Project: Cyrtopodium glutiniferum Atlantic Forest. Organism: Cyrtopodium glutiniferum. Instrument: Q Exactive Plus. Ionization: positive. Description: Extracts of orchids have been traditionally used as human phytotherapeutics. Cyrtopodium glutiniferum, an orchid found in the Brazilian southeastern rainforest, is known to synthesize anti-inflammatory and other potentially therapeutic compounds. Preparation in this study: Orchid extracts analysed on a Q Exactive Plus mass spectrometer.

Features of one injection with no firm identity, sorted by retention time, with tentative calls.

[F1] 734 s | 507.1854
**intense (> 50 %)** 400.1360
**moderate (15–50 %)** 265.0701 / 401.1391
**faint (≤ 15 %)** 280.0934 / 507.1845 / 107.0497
Low-mass fragments fit 107.0497 C7H7O+. Tentative formulas, best first: C24H28N4NaO7+ (89% of fragment height). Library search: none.

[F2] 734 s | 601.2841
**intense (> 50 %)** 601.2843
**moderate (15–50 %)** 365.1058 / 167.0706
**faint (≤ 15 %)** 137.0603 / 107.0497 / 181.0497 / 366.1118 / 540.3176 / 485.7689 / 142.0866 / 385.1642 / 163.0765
Ion C27H46NaO13+, likely [M+Na]+ of C27H46O13; structure open. Confidence 0.95.
Peak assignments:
- 601.2843 = C27H46NaO13+ precursor
- 181.0497 = C9H9O4+
- 167.0706 = C9H11O3+
- 163.0765 = C10H11O2+
- 137.0603 = C8H9O2+
- 107.0497 = C7H7O+

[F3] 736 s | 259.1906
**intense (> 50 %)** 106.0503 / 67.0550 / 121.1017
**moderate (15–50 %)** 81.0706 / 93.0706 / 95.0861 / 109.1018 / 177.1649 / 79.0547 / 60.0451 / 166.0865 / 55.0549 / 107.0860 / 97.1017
Best ion formula, uncertain: C14H27O4+. Confidence 0.59.
Peak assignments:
- 177.1649 = C13H21+ loss of CH6O4
- 121.1017 = C9H13+
- 109.1018 = C8H13+
- 107.0860 = C8H11+
- 97.1017 = C7H13+
- 95.0861 = C7H11+
- 93.0706 = C7H9+
- 81.0706 = C6H9+
- 79.0547 = C6H7+
- 67.0550 = C5H7+
- 55.0549 = C4H7+

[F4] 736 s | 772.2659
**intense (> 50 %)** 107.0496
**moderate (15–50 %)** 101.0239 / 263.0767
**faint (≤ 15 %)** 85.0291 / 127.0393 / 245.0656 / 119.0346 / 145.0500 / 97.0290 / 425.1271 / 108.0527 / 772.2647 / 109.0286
Ion C34H46NO19+, likely [M+NH4]+ of C34H42O19; structure open. Confidence 0.87.
Peak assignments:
- 772.2647 = C34H46NO19+ precursor
- 263.0767 = C10H15O8+
- 145.0500 = C6H9O4+
- 127.0393 = C6H7O3+
- 119.0346 = C4H7O4+
- 109.0286 = C6H5O2+
- 107.0496 = C7H7O+
- 101.0239 = C4H5O3+
- 97.0290 = C5H5O2+
- 85.0291 = C4H5O2+

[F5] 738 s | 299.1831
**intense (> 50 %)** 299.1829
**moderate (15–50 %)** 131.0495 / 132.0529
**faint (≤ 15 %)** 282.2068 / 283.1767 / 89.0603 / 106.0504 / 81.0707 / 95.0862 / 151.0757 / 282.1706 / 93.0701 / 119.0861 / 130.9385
Low-mass fragments fit 119.0861 C9H11+, 106.0504 C3H8NO3+, 95.0862 C7H11+, 93.0701 C7H9+, 89.0603 C4H9O2+, 81.0707 C6H9+. No formula scored well. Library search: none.

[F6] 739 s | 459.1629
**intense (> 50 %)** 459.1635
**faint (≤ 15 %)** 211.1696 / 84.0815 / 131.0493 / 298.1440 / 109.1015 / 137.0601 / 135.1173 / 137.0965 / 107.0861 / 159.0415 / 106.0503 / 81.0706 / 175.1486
Low-mass fragments fit 137.0965 C9H13O+, 135.1173 C10H15+, 131.0493 C9H7O+, 109.1015 C8H13+, 107.0861 C8H11+, 106.0503 C3H8NO3+, 84.0815 C5H10N+, 81.0706 C6H9+. No formula scored well. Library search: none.

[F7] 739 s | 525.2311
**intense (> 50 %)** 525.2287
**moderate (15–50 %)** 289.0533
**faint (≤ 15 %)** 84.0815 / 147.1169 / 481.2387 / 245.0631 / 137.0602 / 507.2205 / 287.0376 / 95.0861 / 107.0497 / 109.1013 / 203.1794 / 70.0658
Low-mass fragments fit 109.1013 C8H13+, 107.0497 C7H7O+, 95.0861 C7H11+, 84.0815 C5H10N+, 70.0658 C4H8N+. No formula scored well. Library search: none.

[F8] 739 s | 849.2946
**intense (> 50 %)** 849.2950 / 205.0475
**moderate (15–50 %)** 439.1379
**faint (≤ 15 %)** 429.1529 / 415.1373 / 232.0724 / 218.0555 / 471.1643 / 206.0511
Ion C42H50NaO17+, likely [M+Na]+ of C42H50O17; structure open. Confidence 0.72.
Peak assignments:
- 849.2950 = C42H50NaO17+ precursor
- 471.1643 = C23H28NaO9+
- 439.1379 = C22H24NaO8+
- 429.1529 = C21H26NaO8+
- 415.1373 = C20H24NaO8+
- 232.0724 = C11H13NaO4+•
- 218.0555 = C10H11NaO4+•
- 205.0475 = C9H10NaO4+

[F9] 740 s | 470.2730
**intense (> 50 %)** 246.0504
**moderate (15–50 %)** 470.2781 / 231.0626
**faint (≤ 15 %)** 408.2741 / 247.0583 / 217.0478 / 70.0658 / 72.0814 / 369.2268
Ion C22H41NNaO8+, likely [M+Na]+ of C22H41NO8; structure open. A better scan would help confirm this. Confidence 0.74.
Peak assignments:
- 470.2781 = C22H41NNaO8+ precursor
- 408.2741 = C21H39NNaO5+ loss of CH2O3
- 369.2268 = C18H34NaO6+
- 72.0814 = C4H10N+
- 70.0658 = C4H8N+

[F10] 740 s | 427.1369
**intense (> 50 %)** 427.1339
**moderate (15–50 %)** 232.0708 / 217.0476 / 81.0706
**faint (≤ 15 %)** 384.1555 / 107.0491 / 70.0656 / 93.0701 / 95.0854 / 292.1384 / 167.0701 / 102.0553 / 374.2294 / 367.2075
Low-mass fragments fit 107.0491 C7H7O+, 102.0553 C4H8NO2+, 93.0701 C7H9+, 81.0706 C6H9+, 70.0656 C4H8N+. No formula scored well. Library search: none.

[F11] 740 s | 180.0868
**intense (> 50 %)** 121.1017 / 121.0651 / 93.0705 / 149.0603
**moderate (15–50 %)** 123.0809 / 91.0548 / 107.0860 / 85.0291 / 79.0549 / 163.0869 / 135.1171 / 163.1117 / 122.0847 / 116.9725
Best ion formula, uncertain: C6H14NO5+. Another ion of the same compound would help confirm this. Some main peaks are unassigned, so the spectrum may be mixed.

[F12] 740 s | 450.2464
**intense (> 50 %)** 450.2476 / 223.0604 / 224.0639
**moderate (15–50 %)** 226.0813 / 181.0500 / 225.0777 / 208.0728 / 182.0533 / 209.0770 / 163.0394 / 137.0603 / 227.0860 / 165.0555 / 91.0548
Best ion formula, uncertain: C22H37NNaO7+. Another ion of the same compound would help confirm this. Confidence 0.62.
Peak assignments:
- 450.2476 = C22H37NNaO7+ precursor
- 225.0777 = C11H13O5+
- 223.0604 = C11H11O5+
- 181.0500 = C9H9O4+
- 165.0555 = C9H9O3+
- 163.0394 = C9H7O3+
- 137.0603 = C8H9O2+
- 91.0548 = C7H7+

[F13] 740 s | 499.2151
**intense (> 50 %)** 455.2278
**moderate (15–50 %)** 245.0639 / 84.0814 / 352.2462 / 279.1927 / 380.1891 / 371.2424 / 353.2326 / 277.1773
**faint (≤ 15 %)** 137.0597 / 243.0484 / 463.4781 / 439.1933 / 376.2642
Neutral losses: CO2 to 455.2278. Low-mass fragments fit 84.0814 C5H10N+. No formula scored well. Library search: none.

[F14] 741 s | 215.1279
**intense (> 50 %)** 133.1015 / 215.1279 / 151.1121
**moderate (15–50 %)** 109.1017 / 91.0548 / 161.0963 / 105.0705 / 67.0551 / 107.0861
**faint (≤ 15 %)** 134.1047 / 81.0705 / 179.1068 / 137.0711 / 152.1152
Tentatively the lipid FA 11:2;O2 (C11H18O4, [M+H]+). Confidence 0.63.
Peak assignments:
- 215.1279 = C11H19O4+ precursor
- 179.1068 = C11H15O2+ loss of 2 H2O
- 161.0963 = C11H13O+ loss of 3 H2O
- 151.1121 = C10H15O+ loss of CH2O2 + H2O
- 133.1015 = C10H13+ loss of CH6O4
- 109.1017 = C8H13+
- 107.0861 = C8H11+
- 105.0705 = C8H9+
- 91.0548 = C7H7+
- 81.0705 = C6H9+
- 67.0551 = C5H7+

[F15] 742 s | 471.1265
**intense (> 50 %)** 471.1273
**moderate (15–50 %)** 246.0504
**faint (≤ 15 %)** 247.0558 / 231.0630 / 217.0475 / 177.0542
Ion C22H24NaO10+, likely [M+Na]+ of C22H24O10; structure open. Confidence 0.89.
Peak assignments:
- 471.1273 = C22H24NaO10+ precursor
- 246.0504 = C11H11NaO5+•
- 231.0630 = C11H12NaO4+
- 217.0475 = C10H10NaO4+

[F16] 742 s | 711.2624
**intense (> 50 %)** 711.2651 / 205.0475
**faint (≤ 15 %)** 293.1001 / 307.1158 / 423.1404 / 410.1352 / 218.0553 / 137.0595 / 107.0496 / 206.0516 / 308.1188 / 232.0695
Ion C35H44NaO14+, likely [M+Na]+ of C35H44O14; structure open. Confidence 0.84.
Peak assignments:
- 711.2651 = C35H44NaO14+ precursor
- 410.1352 = C21H23NaO7+•
- 307.1158 = C14H20NaO6+
- 293.1001 = C13H18NaO6+
- 218.0553 = C10H11NaO4+•
- 205.0475 = C9H10NaO4+
- 137.0595 = C8H9O2+
- 107.0496 = C7H7O+

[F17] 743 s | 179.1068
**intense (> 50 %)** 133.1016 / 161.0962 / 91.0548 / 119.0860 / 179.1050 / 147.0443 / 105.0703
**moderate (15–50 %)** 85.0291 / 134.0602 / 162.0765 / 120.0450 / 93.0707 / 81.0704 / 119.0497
Neutral losses: H2O to 161.0962, CH2O2 to 133.1016, C2H4O2 to 119.0860. Tentative formulas, best first: C11H15O2+ (57% of fragment height). Assuming C11H15O2+: fragment formulas: 161.0962 C11H13O+, 133.1016 C10H13+, 119.0860 C9H11+, 119.0497 C8H7O+, 105.0703 C8H9+, 93.0707 C7H9+, 91.0548 C7H7+, 85.0291 C4H5O2+, 81.0704 C6H9+. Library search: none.

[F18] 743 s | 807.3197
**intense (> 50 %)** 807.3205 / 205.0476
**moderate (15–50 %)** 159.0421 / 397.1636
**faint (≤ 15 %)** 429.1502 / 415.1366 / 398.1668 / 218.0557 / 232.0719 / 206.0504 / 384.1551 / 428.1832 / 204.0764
Best ion formula, uncertain: C41H52NaO15+. Confidence 0.70.
Chance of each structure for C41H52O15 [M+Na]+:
- COc1cc(CC(CO)C(CO)Cc2ccc(OC(CO)C(O)c3cc(OC)c(OC(CO)C(O)c4ccc(O)c(OC)c4)c(OC)c3)c(OC)c2)ccc1O (in silico) 0.10
- something else 0.90
Peak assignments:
- 807.3205 = C41H52NaO15+ precursor
- 429.1502 = C30H21O3+
- 397.1636 = C21H26NaO6+
- 205.0476 = C9H10NaO4+
- 159.0421 = C8H8NaO2+

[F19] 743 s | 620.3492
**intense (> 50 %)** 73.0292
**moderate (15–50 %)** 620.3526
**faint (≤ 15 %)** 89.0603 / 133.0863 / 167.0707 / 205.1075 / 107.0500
Ion C26H54NO15+, likely [M+NH4]+ of C26H50O15; structure open. Confidence 0.84.
Chance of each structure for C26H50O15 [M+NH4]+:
- O=C(O)CCOCCOCCOCCOCCOCCOCCOCCOCCOCCOCCOCCC(=O)O 0.47
- something else 0.53
Peak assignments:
- 620.3526 = C26H54NO15+ precursor
- 205.1075 = C9H17O5+
- 167.0707 = C9H11O3+
- 133.0863 = C6H13O3+
- 107.0500 = C7H7O+
- 89.0603 = C4H9O2+
- 73.0292 = C3H5O2+

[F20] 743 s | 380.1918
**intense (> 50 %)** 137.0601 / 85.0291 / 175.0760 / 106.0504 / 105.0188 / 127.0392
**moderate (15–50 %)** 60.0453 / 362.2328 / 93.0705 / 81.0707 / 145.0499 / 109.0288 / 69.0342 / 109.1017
Tentative formulas, best first: C16H30NO9+ (82% of fragment height). Assuming C16H30NO9+: peaks explained: 175.0760 C11H11O2+, 145.0499 C6H9O4+, 137.0601 C8H9O2+, 127.0392 C6H7O3+, 109.1017 C8H13+, 109.0288 C6H5O2+, 105.0188 C3H5O4+, 93.0705 C7H9+, 85.0291 C4H5O2+, 81.0707 C6H9+, 69.0342 C4H5O+. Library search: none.

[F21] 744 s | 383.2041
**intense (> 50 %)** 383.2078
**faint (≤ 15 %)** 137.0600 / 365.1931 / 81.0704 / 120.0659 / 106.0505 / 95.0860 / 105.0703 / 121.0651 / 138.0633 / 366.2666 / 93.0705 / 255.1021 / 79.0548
Low-mass fragments fit 121.0651 C8H9O+, 120.0659 C4H10NO3+, 106.0505 C3H8NO3+, 105.0703 C8H9+, 95.0860 C7H11+, 93.0705 C7H9+, 81.0704 C6H9+, 79.0548 C6H7+. No formula scored well. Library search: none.

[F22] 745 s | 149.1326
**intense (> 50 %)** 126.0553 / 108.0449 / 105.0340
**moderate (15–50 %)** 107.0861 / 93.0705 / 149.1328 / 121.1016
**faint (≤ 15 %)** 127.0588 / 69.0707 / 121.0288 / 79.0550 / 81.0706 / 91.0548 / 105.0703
Composition C11H17+; not identified further.

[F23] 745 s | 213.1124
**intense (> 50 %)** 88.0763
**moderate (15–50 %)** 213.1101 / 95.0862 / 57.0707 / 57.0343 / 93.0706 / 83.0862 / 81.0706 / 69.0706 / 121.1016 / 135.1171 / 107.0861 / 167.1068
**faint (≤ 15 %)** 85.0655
Neutral losses: CH2O2 to 167.1068, C5H8O4 to 81.0706. Low-mass fragments fit 135.1171 C10H15+, 121.1016 C9H13+, 107.0861 C8H11+, 95.0862 C7H11+, 93.0706 C7H9+, 88.0763 C4H10NO+, 85.0655 C5H9O+, 83.0862 C6H11+, 81.0706 C6H9+, 69.0706 C5H9+. No formula scored well. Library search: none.

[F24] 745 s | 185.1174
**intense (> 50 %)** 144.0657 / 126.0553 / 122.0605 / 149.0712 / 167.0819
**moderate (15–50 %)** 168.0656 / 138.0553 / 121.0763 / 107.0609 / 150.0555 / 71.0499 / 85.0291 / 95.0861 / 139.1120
Ion C10H17O3+, likely [M+H]+ of C10H16O3; structure open. Some main peaks are unassigned, so the spectrum may be mixed.

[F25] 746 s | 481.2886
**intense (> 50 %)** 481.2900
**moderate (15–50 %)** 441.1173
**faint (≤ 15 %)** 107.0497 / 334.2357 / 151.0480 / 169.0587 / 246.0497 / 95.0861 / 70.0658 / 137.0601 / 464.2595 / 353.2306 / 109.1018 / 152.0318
Ion C23H42N2NaO7+, likely [M+Na]+ of C23H42N2O7; structure open. Confidence 0.95.
Peak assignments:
- 481.2900 = C23H42N2NaO7+ precursor
- 334.2357 = C18H33NNaO3+
- 169.0587 = C5H10N2NaO3+
- 152.0318 = C5H7NNaO3+
- 151.0480 = C5H8N2NaO2+
- 137.0601 = C8H9O2+
- 109.1018 = C8H13+
- 107.0497 = C7H7O+
- 95.0861 = C7H11+
- 70.0658 = C4H8N+

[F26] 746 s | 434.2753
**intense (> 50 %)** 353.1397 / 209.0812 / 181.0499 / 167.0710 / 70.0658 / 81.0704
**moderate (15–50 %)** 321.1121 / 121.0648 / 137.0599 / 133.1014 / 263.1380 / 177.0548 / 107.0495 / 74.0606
Best ion formula, uncertain: C21H40NO8+. Another ion of the same compound would help confirm this. Confidence 0.78.
Peak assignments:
- 209.0812 = C11H13O4+
- 181.0499 = C9H9O4+
- 177.0548 = C10H9O3+
- 167.0710 = C9H11O3+
- 137.0599 = C8H9O2+
- 133.1014 = C10H13+
- 121.0648 = C8H9O+
- 107.0495 = C7H7O+
- 81.0704 = C6H9+
- 74.0606 = C3H8NO+
- 70.0658 = C4H8N+

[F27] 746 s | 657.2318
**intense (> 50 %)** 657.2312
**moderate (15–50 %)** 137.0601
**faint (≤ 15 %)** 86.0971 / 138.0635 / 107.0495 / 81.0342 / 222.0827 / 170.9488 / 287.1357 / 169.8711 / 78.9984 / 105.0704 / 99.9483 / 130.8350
Low-mass fragments fit 107.0495 C7H7O+, 105.0704 C8H9+, 86.0971 C5H12N+, 81.0342 C5H5O+. No formula scored well. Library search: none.

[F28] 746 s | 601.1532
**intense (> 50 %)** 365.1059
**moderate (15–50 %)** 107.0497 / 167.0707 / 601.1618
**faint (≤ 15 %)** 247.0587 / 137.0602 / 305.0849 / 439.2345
Ion C27H30NaO14+, likely [M+Na]+ of C27H30O14; structure open. A better scan would help confirm this. Confidence 0.91.
Peak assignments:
- 601.1618 = C27H30NaO14+ precursor
- 365.1059 = C12H22NaO11+
- 305.0849 = C10H18NaO9+
- 247.0587 = C11H12NaO5+
- 167.0707 = C9H11O3+
- 137.0602 = C8H9O2+
- 107.0497 = C7H7O+

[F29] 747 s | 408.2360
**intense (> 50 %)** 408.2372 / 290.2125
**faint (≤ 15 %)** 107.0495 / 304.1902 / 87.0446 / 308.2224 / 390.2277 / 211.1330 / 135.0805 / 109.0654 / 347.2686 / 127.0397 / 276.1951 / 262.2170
Best ion formula, uncertain: C20H35NNaO6+. A better scan would help confirm this. Confidence 0.80.
Peak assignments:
- 408.2372 = C20H35NNaO6+ precursor
- 390.2277 = C20H33NNaO5+ loss of H2O
- 308.2224 = C18H30NO3+
- 304.1902 = C16H27NNaO3+
- 290.2125 = C18H28NO2+
- 276.1951 = C15H27NNaO2+
- 262.2170 = C17H28NO+
- 211.1330 = C12H19O3+
- 135.0805 = C9H11O+
- 127.0397 = C6H7O3+
- 109.0654 = C7H9O+
- 107.0495 = C7H7O+
- 87.0446 = C4H7O2+
